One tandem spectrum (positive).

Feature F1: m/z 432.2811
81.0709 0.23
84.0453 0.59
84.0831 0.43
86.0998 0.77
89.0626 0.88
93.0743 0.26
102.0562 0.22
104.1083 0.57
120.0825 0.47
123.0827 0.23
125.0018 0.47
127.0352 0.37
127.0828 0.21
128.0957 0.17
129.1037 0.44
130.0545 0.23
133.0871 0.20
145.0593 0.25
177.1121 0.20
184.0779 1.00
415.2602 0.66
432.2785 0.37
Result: Tentative composition C18H42NO10+. This spectrum alone may not be enough to confirm it. tR 2.4 min.

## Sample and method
Organism: Mus musculus
Mass spectrometer: maXis
Health: uninfected control
Material: heart tissue
Title: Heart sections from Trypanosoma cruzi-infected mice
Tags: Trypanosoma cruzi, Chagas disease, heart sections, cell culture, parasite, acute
